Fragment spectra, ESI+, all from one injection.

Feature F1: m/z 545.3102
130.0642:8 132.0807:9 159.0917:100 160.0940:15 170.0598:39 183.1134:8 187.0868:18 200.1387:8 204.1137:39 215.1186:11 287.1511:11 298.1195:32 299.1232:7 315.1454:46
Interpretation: Likely formula C27H40N6O6 ([M+H]+, ion C27H41N6O6+). This scan alone may not settle the call. Retention 3.7 min.
Fragment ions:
287.1511 C20H19N2+
204.1137 C13H16O2+•
200.1387 C9H18N3O2+
187.0868 C11H11N2O+
170.0598 C11H8NO+
159.0917 C10H11N2+
132.0807 C9H10N+
130.0642 C9H8N+
Ranked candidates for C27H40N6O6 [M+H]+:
CC(C)CC(NC(=O)C(NC(=O)C(CCC(N)=O)NC(=O)C(N)Cc1c[nH]c2ccccc12)C(C)C)C(=O)O (in silico) (0.10)
CCC(C)C(NC(=O)C(NC(=O)C(CCC(N)=O)NC(=O)C(N)Cc1c[nH]c2ccccc12)C(C)C)C(=O)O (in silico) (0.05)
other (0.85)

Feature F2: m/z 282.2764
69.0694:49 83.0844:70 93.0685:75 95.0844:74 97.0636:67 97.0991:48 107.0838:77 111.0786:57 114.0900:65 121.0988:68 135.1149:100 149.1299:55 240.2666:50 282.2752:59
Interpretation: Low-mass fragments fit 83.0844 C6H11+, 69.0694 C5H9+. No formula scored well. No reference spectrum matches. Retention 8.0 min.

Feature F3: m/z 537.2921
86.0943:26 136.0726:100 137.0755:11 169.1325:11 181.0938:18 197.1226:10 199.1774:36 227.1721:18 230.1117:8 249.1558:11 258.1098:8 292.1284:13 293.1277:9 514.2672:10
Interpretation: No formula scored well. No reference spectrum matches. Retention 4.6 min.

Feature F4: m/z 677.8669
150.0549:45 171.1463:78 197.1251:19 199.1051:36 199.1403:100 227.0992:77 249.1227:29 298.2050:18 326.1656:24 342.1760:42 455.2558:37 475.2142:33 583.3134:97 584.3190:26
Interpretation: No formula scored well. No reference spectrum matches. Retention 4.4 min.

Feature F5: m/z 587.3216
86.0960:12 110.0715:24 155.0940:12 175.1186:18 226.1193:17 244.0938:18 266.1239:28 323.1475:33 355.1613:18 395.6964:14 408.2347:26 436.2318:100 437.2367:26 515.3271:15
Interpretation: Low-mass fragments fit 86.0960 C5H12N+. No formula scored well. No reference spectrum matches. Retention 3.6 min.

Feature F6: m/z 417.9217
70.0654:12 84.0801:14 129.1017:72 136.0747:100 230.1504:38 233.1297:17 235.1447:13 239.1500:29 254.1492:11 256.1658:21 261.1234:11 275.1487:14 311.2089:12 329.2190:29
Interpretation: Low-mass fragments fit 84.0801 C5H10N+, 70.0654 C4H8N+. No formula scored well. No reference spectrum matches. Retention 3.6 min.

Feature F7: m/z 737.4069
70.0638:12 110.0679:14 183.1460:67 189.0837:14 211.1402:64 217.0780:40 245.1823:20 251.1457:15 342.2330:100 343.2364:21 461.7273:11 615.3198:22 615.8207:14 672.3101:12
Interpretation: Low-mass fragments fit 70.0638 C4H8N+. No formula scored well. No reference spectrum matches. Retention 4.5 min.

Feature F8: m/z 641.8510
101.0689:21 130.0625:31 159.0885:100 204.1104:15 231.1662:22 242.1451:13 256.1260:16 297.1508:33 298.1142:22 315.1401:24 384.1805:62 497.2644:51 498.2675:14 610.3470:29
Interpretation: No formula scored well. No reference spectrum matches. Retention 4.3 min.

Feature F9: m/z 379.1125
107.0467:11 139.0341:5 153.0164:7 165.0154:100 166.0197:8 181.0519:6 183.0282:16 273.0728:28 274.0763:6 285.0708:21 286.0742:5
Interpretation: No formula scored well. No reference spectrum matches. Retention 5.4 min.

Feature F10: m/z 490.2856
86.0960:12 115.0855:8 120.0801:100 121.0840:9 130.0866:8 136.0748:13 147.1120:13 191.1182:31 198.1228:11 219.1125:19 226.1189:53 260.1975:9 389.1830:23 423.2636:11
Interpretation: Low-mass fragments fit 130.0866 C6H12NO2+, 120.0801 C8H10N+, 115.0855 C5H11N2O+, 86.0960 C5H12N+. No formula scored well. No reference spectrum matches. Retention 3.6 min.

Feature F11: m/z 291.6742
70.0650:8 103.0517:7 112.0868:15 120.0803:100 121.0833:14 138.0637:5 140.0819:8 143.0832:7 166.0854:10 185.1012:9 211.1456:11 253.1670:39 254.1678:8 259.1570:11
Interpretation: Low-mass fragments fit 70.0650 C4H8N+. No formula scored well. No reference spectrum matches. Retention 3.6 min.

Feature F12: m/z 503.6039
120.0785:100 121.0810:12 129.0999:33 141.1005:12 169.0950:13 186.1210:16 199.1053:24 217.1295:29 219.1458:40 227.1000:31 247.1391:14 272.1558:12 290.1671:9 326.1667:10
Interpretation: No formula scored well. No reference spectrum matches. Retention 3.9 min.

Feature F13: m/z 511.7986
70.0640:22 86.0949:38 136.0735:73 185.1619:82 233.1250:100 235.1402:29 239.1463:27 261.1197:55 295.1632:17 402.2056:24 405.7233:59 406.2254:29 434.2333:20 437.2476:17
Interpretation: Low-mass fragments fit 86.0949 C5H12N+, 70.0640 C4H8N+. No formula scored well. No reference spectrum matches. Retention 3.8 min.

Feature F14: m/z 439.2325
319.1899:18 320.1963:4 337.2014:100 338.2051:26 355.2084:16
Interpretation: Formula candidates: C23H35O8+ (score 0.51, explains 100%). The first would be C23H34O8 as [M+H]+. Assuming C23H35O8+: assigned ions: 355.2084 C19H31O6+, 337.2014 C19H29O5+, 319.1899 C19H27O4+. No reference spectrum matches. Retention 7.6 min.

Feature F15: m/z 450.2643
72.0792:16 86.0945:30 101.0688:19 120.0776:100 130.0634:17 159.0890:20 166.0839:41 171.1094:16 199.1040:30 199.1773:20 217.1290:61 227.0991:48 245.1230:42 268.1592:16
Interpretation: Low-mass fragments fit 72.0792 C4H10N+. No formula scored well. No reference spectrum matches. Retention 4.1 min.

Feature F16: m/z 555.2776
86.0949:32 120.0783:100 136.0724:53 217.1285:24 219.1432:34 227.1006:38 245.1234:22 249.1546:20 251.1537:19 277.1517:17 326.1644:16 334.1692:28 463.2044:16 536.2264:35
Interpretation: Low-mass fragments fit 86.0949 C5H12N+. No formula scored well. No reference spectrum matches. Retention 4.4 min.

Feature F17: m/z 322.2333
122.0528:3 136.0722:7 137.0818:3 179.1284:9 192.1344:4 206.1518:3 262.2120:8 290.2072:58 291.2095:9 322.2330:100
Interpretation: Mass differences fit CH4O to 290.2072, C2H4O2 to 262.2120. No formula scored well. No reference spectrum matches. Retention 4.8 min.

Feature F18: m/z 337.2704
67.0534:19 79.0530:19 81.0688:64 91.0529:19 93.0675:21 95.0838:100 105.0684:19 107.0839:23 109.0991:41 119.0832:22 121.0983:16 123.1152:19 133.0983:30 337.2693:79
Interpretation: Tentatively the lipid MG 18:2 (C21H38O4, [M+H-H2O]+). Retention 7.6 min.
Fragment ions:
337.2693 C21H37O3+ precursor
123.1152 C9H15+
107.0839 C8H11+
105.0684 C8H9+
95.0838 C7H11+
91.0529 C7H7+
81.0688 C6H9+
79.0530 C6H7+
67.0534 C5H7+

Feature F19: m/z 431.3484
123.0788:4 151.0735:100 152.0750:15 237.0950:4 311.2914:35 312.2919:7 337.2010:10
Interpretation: Likely formula C28H46O3 ([M+H]+, ion C28H47O3+). Class: Prenol lipids. This scan alone may not settle the call. Retention 7.8 min.
Fragment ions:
311.2914 C20H39O2+
151.0735 C9H11O2+

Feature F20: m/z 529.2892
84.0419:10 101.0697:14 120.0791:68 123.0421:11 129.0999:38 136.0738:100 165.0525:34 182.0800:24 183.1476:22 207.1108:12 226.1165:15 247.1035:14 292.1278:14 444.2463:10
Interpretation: Low-mass fragments fit 101.0697 C4H9N2O+. No formula scored well. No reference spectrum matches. Retention 3.8 min.

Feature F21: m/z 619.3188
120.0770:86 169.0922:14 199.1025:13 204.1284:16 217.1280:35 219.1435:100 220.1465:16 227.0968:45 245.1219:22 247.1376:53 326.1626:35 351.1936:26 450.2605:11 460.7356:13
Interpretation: Ion formula probably C33H43N6O6+. Retention 4.1 min.
Fragment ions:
351.1936 C23H27O3+
326.1626 C22H20N3+
247.1376 C9H19N4O4+
245.1219 C9H17N4O4+
227.0968 C5H15N4O6+
219.1435 C8H19N4O3+
217.1280 C8H17N4O3+
199.1025 C4H15N4O5+
120.0770 C3H10N3O2+

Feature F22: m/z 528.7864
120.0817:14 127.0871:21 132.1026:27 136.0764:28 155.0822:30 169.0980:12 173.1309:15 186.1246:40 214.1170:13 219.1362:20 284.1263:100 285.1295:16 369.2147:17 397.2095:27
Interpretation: No formula scored well. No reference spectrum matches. Retention 3.7 min.

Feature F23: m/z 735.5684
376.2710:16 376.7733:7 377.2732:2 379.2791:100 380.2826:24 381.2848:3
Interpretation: Ion formula probably C42H80NaO8+. This scan alone may not settle the call. Retention 8.1 min.
Fragment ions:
379.2791 C21H40NaO4+

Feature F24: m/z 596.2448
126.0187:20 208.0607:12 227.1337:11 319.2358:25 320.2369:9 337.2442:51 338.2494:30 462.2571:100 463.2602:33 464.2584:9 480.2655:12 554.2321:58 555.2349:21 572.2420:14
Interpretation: Mass differences fit C2H2O to 554.2321. Low-mass fragments fit 126.0187 C5H4NO3+. No formula scored well. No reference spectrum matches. Retention 4.0 min.

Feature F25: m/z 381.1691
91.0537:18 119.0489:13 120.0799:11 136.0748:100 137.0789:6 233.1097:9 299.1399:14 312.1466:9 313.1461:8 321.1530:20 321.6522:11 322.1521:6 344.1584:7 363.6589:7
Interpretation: Low-mass fragments fit 120.0799 C8H10N+, 91.0537 C7H7+. No formula scored well. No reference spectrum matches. Retention 3.6 min.

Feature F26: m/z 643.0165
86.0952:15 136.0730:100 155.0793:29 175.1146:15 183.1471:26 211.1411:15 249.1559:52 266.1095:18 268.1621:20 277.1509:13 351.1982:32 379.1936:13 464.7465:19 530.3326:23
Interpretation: Low-mass fragments fit 86.0952 C5H12N+. No formula scored well. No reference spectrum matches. Retention 3.8 min.

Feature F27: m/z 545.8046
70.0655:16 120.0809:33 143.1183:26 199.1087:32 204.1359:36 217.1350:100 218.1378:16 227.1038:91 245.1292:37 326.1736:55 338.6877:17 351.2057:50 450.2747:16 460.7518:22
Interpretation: Low-mass fragments fit 120.0809 C8H10N+, 70.0655 C4H8N+. No formula scored well. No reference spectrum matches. Retention 3.7 min.

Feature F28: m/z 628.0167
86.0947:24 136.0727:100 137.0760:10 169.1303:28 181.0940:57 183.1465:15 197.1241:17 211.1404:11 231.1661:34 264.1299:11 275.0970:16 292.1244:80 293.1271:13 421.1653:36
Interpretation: Low-mass fragments fit 86.0947 C5H12N+. No formula scored well. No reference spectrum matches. Retention 4.4 min.

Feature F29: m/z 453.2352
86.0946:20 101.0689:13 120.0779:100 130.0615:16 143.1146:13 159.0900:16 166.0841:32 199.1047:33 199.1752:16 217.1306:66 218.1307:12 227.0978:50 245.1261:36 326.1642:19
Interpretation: No formula scored well. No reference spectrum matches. Retention 4.1 min.

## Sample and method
Organism or sample type: Mus musculus
Mass spectrometer: impact
Sample: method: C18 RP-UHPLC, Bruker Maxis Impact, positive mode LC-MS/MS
